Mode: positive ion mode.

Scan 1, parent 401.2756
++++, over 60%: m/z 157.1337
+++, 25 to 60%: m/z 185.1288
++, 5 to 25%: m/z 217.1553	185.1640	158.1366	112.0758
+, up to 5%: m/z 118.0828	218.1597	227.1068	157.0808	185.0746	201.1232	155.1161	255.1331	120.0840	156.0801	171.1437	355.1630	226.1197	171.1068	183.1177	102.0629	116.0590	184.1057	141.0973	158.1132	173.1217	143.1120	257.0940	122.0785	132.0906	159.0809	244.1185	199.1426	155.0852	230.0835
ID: Low-mass fragments fit 157.1337 C8H17N2O+, 112.0758 C6H10NO+. Eluted at 2.9 min.

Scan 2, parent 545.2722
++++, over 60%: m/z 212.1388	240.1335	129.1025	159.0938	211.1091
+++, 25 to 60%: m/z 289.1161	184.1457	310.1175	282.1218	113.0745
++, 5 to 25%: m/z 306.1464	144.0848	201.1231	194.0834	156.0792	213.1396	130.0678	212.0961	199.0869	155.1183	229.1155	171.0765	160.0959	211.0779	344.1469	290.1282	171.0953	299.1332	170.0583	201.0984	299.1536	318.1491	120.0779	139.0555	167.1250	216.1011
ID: Low-mass fragments fit 171.0765 C7H11N2O3+, 129.1025 C6H13N2O+. Eluted at 2.9 min.

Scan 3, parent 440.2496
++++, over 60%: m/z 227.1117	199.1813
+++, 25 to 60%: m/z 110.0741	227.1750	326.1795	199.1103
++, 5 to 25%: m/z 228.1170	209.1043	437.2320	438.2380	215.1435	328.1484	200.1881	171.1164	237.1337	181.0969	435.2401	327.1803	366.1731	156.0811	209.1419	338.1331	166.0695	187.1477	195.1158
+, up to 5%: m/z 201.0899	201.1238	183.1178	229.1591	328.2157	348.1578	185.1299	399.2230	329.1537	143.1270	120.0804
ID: Low-mass fragments fit 171.1164 C13H15+, 156.0811 C11H10N+. Eluted at 3.0 min.

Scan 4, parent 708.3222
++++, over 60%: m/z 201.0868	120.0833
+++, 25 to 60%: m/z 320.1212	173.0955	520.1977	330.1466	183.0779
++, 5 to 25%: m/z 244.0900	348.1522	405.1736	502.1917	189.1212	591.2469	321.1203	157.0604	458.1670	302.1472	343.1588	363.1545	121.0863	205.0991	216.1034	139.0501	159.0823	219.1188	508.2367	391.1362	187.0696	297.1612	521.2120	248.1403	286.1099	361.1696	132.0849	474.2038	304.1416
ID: Low-mass fragments fit 157.0604 C6H9N2O3+, 139.0501 C6H7N2O2+. Eluted at 3.0 min.

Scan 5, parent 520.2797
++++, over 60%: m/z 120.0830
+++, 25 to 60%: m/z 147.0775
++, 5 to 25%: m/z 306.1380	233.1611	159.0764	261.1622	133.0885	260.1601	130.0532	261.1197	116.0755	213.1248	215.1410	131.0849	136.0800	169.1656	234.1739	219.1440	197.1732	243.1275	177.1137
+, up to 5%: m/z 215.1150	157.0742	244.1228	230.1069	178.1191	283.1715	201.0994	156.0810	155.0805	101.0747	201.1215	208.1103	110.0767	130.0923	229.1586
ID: Low-mass fragments fit 159.0764 C6H11N2O3+, 131.0849 C10H11+. Eluted at 3.1 min.

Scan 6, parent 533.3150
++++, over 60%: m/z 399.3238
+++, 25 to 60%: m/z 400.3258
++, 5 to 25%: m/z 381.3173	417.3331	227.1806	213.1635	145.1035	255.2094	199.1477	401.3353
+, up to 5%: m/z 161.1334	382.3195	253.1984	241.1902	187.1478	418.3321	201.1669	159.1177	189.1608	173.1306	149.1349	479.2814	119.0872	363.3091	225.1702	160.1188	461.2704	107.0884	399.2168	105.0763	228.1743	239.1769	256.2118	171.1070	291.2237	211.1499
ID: Composition C27H49O8S+; not identified further. Much of the strong signal is not assigned to this ion. Eluted at 4.8 min.

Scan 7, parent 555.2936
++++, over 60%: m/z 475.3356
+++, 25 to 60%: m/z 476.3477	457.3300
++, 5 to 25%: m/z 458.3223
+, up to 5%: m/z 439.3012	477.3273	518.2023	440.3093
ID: Ion C27H48NaO8S+, likely [M+Na]+ of C27H48O8S; structure open. Eluted at 4.8 min.

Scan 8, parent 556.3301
++++, over 60%: m/z 236.0579 [C8H14NO5S+]	502.2979 [C29H44NO4S+ (loss of 3 H2O)]	321.2588	126.0249
+++, 25 to 60%: m/z 520.3062 [C29H46NO5S+ (loss of 2 H2O)]	201.1648	215.1809
++, 5 to 25%: m/z 264.0865 [C13H14NO5+]	503.3015	377.2813	297.2585	189.1618	239.1800 [C18H23+]	322.2564 [C20H36NS+]	340.1622	349.2863	159.1201 [C9H19S+]	161.1318 [C12H17+]	521.3079	339.2676 [C24H35O+]	187.1488 [C14H19+]	199.1518 [C12H23S+]	255.2101 [C19H27+]	203.1784 [C15H23+]	457.3250	147.1169 [C11H15+]	237.0611	175.1494	149.1359	395.2841 [C23H41NO2S+•]	213.1650	185.1366	216.1867	229.1577 [C16H21O+]	536.2371	241.2008
ID: Ion C29H50NO7S+, likely [M+H]+ of C29H49NO7S; structure open. Eluted at 5.0 min.
Possible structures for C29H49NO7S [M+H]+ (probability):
CC(C(=O)CCC(C)C1CCC2C3C(O)CC4CC(O)CCC4(C)C3CCC12C)C(=O)NCCS(=O)(=O)O (in silico) 23%
none of these 77%

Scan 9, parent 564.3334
++++, over 60%: m/z 148.0062 [C4H6NO3S+]	528.3095
+++, 25 to 60%: m/z 529.3160
++, 5 to 25%: m/z 546.3184	530.3108	526.2980
+, up to 5%: m/z 547.3275	366.1675	150.0039	564.3388	378.1735	380.1825	528.1709	406.2025	544.2767	403.3036	149.0090
ID: Tentative composition C29H51NNaO6S+. This scan alone may not settle the call. Eluted at 5.3 min.
Possible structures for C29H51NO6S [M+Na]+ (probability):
3alpha,7alpha-dihydroxy-5beta-cholestan-26-oyl taurine, CC(CCCC(C)C1CCC2C3C(O)CC4CC(O)CCC4(C)C3CCC12C)C(=O)NCCS(=O)(=O)O 9%
CC(CCCCCC(=O)NCCS(=O)(=O)O)C1CCC2C3CCC4CC(O)CCC4(C)C3CC(O)C12C (in silico) 4%
CCC1C(O)C2C3CCC(C(C)CCCC(=O)NCCS(=O)(=O)O)C3C(C)CC2C2(C)CCC(O)CC12 3%
none of these 84%

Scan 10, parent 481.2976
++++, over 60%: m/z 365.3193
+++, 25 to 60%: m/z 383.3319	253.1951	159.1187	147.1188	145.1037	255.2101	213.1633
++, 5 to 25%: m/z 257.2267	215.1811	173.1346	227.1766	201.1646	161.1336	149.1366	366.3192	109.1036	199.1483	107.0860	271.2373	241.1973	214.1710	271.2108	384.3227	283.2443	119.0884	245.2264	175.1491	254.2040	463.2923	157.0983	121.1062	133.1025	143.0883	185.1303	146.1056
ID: Tentative composition C27H45O5S+. This scan alone may not settle the call. Eluted at 5.4 min.

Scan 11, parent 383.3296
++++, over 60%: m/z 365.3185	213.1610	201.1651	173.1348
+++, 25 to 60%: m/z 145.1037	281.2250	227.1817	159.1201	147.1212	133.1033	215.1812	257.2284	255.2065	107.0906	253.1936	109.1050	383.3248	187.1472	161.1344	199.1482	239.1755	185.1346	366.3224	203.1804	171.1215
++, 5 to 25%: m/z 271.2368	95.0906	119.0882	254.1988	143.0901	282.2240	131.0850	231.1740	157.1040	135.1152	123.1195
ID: Composition C27H43O+; not identified further. This scan alone may not settle the call. Much of the strong signal is not assigned to this ion. Eluted at 5.4 min.

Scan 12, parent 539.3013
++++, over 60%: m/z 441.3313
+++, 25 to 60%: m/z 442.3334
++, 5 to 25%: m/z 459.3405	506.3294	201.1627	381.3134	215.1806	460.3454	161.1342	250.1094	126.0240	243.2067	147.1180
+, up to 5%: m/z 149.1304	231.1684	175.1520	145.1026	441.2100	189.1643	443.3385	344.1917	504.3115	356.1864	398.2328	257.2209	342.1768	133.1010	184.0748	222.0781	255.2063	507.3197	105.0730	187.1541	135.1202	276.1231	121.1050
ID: Tentative composition C27H48NaO7S+. This scan alone may not settle the call. Eluted at 5.4 min.

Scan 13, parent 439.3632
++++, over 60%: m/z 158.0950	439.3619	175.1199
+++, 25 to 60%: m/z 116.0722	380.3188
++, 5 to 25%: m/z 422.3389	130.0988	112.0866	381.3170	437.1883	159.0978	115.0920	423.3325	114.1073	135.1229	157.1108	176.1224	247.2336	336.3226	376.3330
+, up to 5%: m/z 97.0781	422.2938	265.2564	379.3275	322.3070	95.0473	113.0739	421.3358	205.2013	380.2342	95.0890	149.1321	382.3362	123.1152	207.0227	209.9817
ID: Composition C24H47N4O3+; not identified further. This scan alone may not settle the call. Eluted at 5.7 min.

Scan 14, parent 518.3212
++++, over 60%: m/z 184.0738
+++, 25 to 60%: m/z 313.2736 [C19H37O3+]
++, 5 to 25%: m/z 104.1114	146.9825	185.0767	459.2534	337.2807	140.0668
+, up to 5%: m/z 258.1038	460.2357	314.2635	313.1928	459.2003	124.9961	223.1835	284.2137	136.9340	149.0002	205.1586	131.0909	360.3296	162.1487	457.3570
ID: Composition C24H50NNaO7P+; not identified further. Class: Glycerophospholipids. This scan alone may not settle the call. Eluted at 5.8 min.

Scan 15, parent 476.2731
++++, over 60%: m/z 433.2336 [C19H39NaO7P+ (loss of C2H5N)]
+++, 25 to 60%: m/z 313.2683
++, 5 to 25%: m/z 415.2166	195.0034 [C3H9NaO6P+]	120.9678 [C2H2O4P+]	434.2228	434.2507	314.2853	353.2583	178.0038	433.0955	473.3396	143.0783	189.1141	474.3048	138.0767 [C4H12NO4+]	129.0647	252.1774
+, up to 5%: m/z 337.2576	339.2602	167.0786
ID: A weak lead: LPE 16:0, C21H44NO7P, [M+Na]+. Eluted at 5.9 min.

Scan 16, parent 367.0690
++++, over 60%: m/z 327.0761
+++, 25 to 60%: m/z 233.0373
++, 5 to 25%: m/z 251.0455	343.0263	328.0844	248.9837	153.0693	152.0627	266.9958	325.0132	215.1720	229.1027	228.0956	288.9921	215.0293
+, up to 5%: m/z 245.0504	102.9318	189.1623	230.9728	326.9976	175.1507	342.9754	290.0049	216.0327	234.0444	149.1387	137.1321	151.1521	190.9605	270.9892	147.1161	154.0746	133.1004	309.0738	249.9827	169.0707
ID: Likely metal adduct ion. Eluted at 6.0 min.

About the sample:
Source given for the study: animalia
Instrument: maXis
Preparation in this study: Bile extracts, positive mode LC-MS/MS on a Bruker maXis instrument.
Material: bile
Method: positive mode LC-MS/MS, maXis
Title: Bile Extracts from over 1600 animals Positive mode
